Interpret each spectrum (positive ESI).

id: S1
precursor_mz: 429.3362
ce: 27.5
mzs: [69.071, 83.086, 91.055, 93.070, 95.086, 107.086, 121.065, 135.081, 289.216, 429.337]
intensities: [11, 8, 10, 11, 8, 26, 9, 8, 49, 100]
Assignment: Likely formula C28H44O3 ([M+H]+, ion C28H45O3+). (p = 0.94).
Chance of each structure for C28H44O3 [M+H]+: Ergosterol peroxide, CC(C)C(C)C=CC(C)C1CCC2C1(C)CCC1C23C=CC2(CC(O)CCC12C)OO3: 15% | none of these: 85%
Peak assignments: 69.071: C5H9+ | 83.086: C6H11+ | 91.055: C7H7+ | 93.070: C7H9+ | 95.086: C7H11+ | 107.086: C8H11+ | 121.065: C8H9O+ | 135.081: C9H11O+ | 429.337: precursor

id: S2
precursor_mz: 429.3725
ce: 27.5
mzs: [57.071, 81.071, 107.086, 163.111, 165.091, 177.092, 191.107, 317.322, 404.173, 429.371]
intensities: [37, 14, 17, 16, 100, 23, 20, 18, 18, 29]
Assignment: Best ion formula, uncertain: C29H49O2+. Likely class: Prenol lipids. (p = 0.81).
Chance of each structure: Cc1c(C)c2c(c(C)c1O)CCC(C)(C=CCC(C)CCCC(C)CCCC(C)C)O2 as [M+H]+: 20% | 13-hydroxy-alpha-tocopherol, Cc1c(C)c2c(c(C)c1O)CCC(C)(CCCC(C)CCCC(C)CCCC(C)CO)O2 as [M+H-H2O]+: 4% | Cc1c(C)c2c(c(C)c1O)CCC(C)(CCCC(C)CCCC(C)CCCC(C)(C)O)O2 as [M+H-H2O]+: 3% | Cc1c(C)c2c(c(C)c1O)CCC(C)(CCCC(C)CCCC(C)CCC1CC1C)O2 as [M+H]+: 3% | none of these: 70%
Peak assignments: 57.071: C4H9+ | 81.071: C6H9+ | 107.086: C8H11+ | 163.111: C11H15O+ | 165.091: C10H13O2+ | 177.092: C11H13O2+ | 191.107: C12H15O2+ | 317.322: C23H41+ | 429.371: precursor

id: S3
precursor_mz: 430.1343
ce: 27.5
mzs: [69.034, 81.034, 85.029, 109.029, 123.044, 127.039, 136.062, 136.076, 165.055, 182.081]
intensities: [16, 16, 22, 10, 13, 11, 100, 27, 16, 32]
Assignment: Best ion formula, uncertain: C18H24NO11+. (p = 0.59).
Peak assignments: 69.034: C4H5O+ | 81.034: C5H5O+ | 85.029: C4H5O2+ | 109.029: C6H5O2+ | 123.044: C7H7O2+ | 127.039: C6H7O3+ | 136.076: C8H10NO+ | 165.055: C9H9O3+ | 182.081: C9H12NO3+

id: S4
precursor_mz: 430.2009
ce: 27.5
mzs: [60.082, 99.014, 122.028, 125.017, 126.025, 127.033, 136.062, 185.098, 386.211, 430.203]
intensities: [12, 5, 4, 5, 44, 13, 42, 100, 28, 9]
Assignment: Mass differences fit CO2 to 386.211. Low-mass fragments fit 136.062 C5H6N5+.

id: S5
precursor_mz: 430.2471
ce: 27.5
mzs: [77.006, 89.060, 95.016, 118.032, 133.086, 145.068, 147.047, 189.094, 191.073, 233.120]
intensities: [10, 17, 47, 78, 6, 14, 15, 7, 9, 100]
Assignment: Formula candidates: C18H40NO8S+ (score 0.09, explains 83%). Low-mass fragments fit 133.086 C6H13O3+, 89.060 C4H9O2+.

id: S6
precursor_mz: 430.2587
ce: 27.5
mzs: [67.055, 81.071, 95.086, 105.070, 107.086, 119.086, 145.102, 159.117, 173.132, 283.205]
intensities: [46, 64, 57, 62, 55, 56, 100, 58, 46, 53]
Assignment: Best ion formula, uncertain: C25H36NO5+. (p = 0.85).
Peak assignments: 67.055: C5H7+ | 81.071: C6H9+ | 95.086: C7H11+ | 105.070: C8H9+ | 107.086: C8H11+ | 119.086: C9H11+ | 145.102: C11H13+ | 159.117: C12H15+

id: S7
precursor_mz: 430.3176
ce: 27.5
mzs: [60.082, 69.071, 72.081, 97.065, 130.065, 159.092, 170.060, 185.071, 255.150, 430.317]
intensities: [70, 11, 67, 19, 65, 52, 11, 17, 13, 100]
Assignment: Low-mass fragments fit 159.092 C10H11N2+, 130.065 C9H8N+, 97.065 C6H9O+, 72.081 C4H10N+, 69.071 C5H9+.

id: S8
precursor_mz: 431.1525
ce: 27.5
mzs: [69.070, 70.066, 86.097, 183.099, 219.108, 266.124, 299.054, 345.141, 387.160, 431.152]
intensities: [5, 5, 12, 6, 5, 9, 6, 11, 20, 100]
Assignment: Low-mass fragments fit 86.097 C5H12N+, 70.066 C4H8N+, 69.070 C5H9+.

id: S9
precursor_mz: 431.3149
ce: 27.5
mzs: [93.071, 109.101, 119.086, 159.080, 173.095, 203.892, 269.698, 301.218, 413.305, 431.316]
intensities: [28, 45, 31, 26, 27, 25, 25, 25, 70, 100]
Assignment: Best ion formula, uncertain: C27H43O4+. (p = 0.74).
Peak assignments: 93.071: C7H9+ | 109.101: C8H13+ | 119.086: C9H11+ | 413.305: C27H41O3+ (loss of H2O) | 431.316: precursor

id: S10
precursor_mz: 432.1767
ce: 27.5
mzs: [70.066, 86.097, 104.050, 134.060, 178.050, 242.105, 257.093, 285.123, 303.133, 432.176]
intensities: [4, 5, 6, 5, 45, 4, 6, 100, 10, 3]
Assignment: Best ion formula, uncertain: C21H26N3O7+. (p = 0.60).
Peak assignments: 70.066: C4H8N+ | 86.097: C5H12N+ | 104.050: C7H6N+ | 134.060: C8H8NO+ | 178.050: C9H8NO3+ | 257.093: C14H13N2O3+ | 285.123: C16H17N2O3+ | 432.176: precursor

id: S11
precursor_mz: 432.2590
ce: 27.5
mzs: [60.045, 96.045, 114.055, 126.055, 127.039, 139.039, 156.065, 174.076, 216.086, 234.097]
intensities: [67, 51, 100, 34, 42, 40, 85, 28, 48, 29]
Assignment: Likely formula C21H37NO8 ([M+H]+, ion C21H38NO8+). (p = 0.81).
Peak assignments: 60.045: C2H6NO+ | 96.045: C5H6NO+ | 114.055: C5H8NO2+ | 126.055: C6H8NO2+ | 127.039: C6H7O3+ | 139.039: C7H7O3+ | 156.065: C7H10NO3+ | 174.076: C7H12NO4+ | 216.086: C9H14NO5+ | 234.097: C9H16NO6+

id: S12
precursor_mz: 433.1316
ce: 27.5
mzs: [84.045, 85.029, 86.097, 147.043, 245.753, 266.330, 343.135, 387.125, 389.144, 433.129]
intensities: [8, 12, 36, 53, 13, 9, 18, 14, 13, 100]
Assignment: Low-mass fragments fit 86.097 C5H12N+, 85.029 C4H5O2+, 84.045 C4H6NO+.

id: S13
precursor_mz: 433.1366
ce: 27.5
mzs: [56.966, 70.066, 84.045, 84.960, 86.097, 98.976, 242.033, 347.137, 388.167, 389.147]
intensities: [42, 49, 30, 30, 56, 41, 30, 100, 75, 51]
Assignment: Mass differences fit CO2 to 389.147, C3H2O3 to 347.137. Low-mass fragments fit 86.097 C5H12N+, 84.045 C4H6NO+, 70.066 C4H8N+.

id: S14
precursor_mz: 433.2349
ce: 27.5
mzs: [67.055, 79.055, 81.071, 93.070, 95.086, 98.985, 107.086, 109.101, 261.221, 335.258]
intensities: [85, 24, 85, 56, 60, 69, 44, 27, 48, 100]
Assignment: Likely formula C21H37O7P ([M+H]+, ion C21H38O7P+). Likely class: Glycerophospholipids. (p = 0.90).
Peak assignments: 67.055: C5H7+ | 79.055: C6H7+ | 81.071: C6H9+ | 93.070: C7H9+ | 95.086: C7H11+ | 98.985: H4O4P+ | 107.086: C8H11+ | 109.101: C8H13+ | 335.258: C21H35O3+ (loss of H3PO4)

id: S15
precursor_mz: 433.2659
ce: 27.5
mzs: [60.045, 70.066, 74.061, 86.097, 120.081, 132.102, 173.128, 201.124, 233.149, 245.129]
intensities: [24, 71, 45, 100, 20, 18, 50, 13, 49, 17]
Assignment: Likely formula C19H36N4O7 ([M+H]+, ion C19H37N4O7+). (p = 0.82).
Peak assignments: 60.045: C2H6NO+ | 70.066: C4H8N+ | 74.061: C3H8NO+ | 86.097: C5H12N+ | 120.081: C8H10N+ | 132.102: C6H14NO2+ | 173.128: C8H17N2O2+ | 201.124: C9H17N2O3+ | 233.149: C10H21N2O4+

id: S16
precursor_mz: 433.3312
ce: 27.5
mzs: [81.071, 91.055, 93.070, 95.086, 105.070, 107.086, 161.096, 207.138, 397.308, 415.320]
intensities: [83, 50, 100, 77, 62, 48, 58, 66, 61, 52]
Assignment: Low-mass fragments fit 107.086 C8H11+, 105.070 C8H9+, 95.086 C7H11+, 93.070 C7H9+, 91.055 C7H7+.

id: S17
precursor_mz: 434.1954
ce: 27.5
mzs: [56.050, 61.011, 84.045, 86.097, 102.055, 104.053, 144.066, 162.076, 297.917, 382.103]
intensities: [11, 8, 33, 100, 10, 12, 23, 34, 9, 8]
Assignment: Best ion formula, uncertain: C18H32N3O7S+. (p = 0.51).
Peak assignments: 56.050: C3H6N+ | 61.011: C2H5S+ | 84.045: C4H6NO+ | 86.097: C5H12N+ | 102.055: C4H8NO2+ | 104.053: C4H10NS+ | 144.066: C6H10NO3+ | 162.076: C6H12NO4+

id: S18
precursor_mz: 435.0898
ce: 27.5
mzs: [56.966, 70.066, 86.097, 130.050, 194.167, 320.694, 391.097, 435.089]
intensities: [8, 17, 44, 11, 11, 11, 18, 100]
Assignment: Low-mass fragments fit 130.050 C5H8NO3+, 86.097 C5H12N+, 70.066 C4H8N+.

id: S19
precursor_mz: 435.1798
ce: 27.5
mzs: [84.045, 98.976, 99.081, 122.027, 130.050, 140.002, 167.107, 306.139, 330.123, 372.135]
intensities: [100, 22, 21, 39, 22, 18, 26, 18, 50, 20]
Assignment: Formula candidates: C18H31N2O8S+ (score 0.42, explains 86%). Mass differences fit C5H7NO3 to 306.139. Low-mass fragments fit 130.050 C5H8NO3+, 99.081 C6H11O+, 84.045 C4H6NO+.

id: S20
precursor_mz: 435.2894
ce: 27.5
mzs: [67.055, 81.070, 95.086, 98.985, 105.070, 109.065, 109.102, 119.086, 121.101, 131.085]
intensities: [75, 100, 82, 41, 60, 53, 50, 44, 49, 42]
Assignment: Best ion formula, uncertain: C29H39O3+. (p = 0.86).
Peak assignments: 67.055: C5H7+ | 81.070: C6H9+ | 95.086: C7H11+ | 105.070: C8H9+ | 109.065: C7H9O+ | 109.102: C8H13+ | 119.086: C9H11+ | 121.101: C9H13+ | 131.085: C10H11+

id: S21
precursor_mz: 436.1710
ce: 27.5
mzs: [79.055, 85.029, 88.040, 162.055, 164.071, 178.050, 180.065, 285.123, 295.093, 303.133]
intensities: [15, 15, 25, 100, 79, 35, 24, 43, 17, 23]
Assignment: Formula candidates: C20H26N3O8+ (score 0.66, explains 95%). Top candidate: [M+H]+ of C20H25N3O8. Under C20H26N3O8+: main product ions: 295.093 C13H15N2O6+, 285.123 C16H17N2O3+, 180.065 C9H10NO3+, 178.050 C9H8NO3+, 164.071 C9H10NO2+, 162.055 C9H8NO2+, 88.040 C3H6NO2+, 85.029 C4H5O2+, 79.055 C6H7+.

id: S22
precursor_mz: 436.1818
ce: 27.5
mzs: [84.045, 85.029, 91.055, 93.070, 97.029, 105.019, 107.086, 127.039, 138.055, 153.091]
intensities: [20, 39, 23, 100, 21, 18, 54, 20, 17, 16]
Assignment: Likely formula C18H26O11 ([M+NH4]+, ion C18H30NO11+). (p = 0.79).
Peak assignments: 85.029: C4H5O2+ | 91.055: C7H7+ | 93.070: C7H9+ | 97.029: C5H5O2+ | 105.019: C3H5O4+ | 107.086: C8H11+ | 127.039: C6H7O3+ | 153.091: C9H13O2+

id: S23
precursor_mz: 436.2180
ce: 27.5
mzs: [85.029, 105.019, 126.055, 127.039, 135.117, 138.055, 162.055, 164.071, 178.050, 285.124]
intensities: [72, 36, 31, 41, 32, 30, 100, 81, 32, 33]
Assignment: Best ion formula, uncertain: C19H34NO10+. (p = 0.59).
Peak assignments: 85.029: C4H5O2+ | 105.019: C3H5O4+ | 127.039: C6H7O3+ | 135.117: C10H15+ | 162.055: C9H8NO2+ | 164.071: C9H10NO2+ | 178.050: C9H8NO3+

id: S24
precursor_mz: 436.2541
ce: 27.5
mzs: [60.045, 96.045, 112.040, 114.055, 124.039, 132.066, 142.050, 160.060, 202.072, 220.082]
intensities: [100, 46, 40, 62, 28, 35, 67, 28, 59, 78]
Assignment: Low-mass fragments fit 142.050 C6H8NO3+, 132.066 C5H10NO3+, 124.039 C6H6NO2+, 114.055 C5H8NO2+, 112.040 C5H6NO2+, 96.045 C5H6NO+.

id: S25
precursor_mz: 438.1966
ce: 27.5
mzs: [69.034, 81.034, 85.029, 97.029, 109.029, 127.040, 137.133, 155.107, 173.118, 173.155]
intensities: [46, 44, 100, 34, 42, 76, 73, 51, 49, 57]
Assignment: Best ion formula, uncertain: C18H32NO11+. (p = 0.70).
Peak assignments: 69.034: C4H5O+ | 81.034: C5H5O+ | 85.029: C4H5O2+ | 97.029: C5H5O2+ | 109.029: C6H5O2+ | 127.040: C6H7O3+ | 137.133: C10H17+ | 155.107: C9H15O2+ | 173.118: C9H17O3+ | 173.155: C10H21O2+

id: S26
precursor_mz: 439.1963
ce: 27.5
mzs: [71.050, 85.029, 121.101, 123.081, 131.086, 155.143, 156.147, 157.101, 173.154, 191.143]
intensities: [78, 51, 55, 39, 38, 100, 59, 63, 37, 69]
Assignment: Best ion formula, uncertain: C22H31O9+. (p = 0.59).
Peak assignments: 71.050: C4H7O+ | 85.029: C4H5O2+ | 121.101: C9H13+ | 123.081: C8H11O+ | 131.086: C10H11+ | 155.143: C10H19O+ | 157.101: C12H13+ | 173.154: C10H21O2+ | 191.143: C13H19O+

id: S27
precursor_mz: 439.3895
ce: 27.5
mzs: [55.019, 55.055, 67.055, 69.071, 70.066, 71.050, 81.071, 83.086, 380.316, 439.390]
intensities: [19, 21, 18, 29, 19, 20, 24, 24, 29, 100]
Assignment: Low-mass fragments fit 83.086 C6H11+, 81.071 C6H9+, 71.050 C4H7O+.

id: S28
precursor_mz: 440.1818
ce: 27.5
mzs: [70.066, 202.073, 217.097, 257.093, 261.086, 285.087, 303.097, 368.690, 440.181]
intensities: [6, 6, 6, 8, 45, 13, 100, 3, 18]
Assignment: Likely formula C23H25N3O6 ([M+H]+, ion C23H26N3O6+).

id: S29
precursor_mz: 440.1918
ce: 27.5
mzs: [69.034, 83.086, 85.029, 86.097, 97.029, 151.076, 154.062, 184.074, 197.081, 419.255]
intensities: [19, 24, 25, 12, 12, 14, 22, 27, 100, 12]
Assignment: Low-mass fragments fit 151.076 C9H11O2+, 85.029 C4H5O2+, 83.086 C6H11+, 69.034 C4H5O+.

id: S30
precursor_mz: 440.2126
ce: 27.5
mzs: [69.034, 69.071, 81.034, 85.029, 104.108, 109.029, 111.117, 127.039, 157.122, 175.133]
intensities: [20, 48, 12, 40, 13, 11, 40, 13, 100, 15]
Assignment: Likely formula C18H30O11 ([M+NH4]+, ion C18H34NO11+). (p = 0.71).
Peak assignments: 69.034: C4H5O+ | 69.071: C5H9+ | 81.034: C5H5O+ | 85.029: C4H5O2+ | 109.029: C6H5O2+ | 111.117: C8H15+ | 127.039: C6H7O3+ | 157.122: C9H17O2+ | 175.133: C9H19O3+

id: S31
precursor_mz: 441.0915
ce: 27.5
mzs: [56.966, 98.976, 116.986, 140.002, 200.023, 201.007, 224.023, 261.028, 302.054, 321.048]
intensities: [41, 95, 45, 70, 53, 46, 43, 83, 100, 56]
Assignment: Mass differences fit C12H20O10 to 116.986.

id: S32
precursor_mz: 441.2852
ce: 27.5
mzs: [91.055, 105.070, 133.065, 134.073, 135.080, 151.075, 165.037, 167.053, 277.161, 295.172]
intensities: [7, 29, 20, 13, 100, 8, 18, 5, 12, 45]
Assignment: Low-mass fragments fit 135.080 C9H11O+, 105.070 C8H9+, 91.055 C7H7+.

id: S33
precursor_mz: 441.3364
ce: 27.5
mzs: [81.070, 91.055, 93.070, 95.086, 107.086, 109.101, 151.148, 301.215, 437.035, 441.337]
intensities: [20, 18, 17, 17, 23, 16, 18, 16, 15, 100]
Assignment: Best ion formula, uncertain: C29H45O3+. (p = 0.79).
Peak assignments: 81.070: C6H9+ | 91.055: C7H7+ | 93.070: C7H9+ | 95.086: C7H11+ | 107.086: C8H11+ | 109.101: C8H13+ | 151.148: C11H19+ | 441.337: precursor

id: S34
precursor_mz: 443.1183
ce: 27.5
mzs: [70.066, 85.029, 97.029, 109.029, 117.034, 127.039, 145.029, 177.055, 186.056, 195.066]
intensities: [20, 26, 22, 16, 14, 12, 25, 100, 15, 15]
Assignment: Low-mass fragments fit 127.039 C6H7O3+, 109.029 C6H5O2+, 97.029 C5H5O2+, 85.029 C4H5O2+.

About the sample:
Organism listed for the study: Physcomitrium patens
MS platform: Q Exactive
Project: Reference metabolome of Physcomitrium patens, several tissues, redundant spectra removed
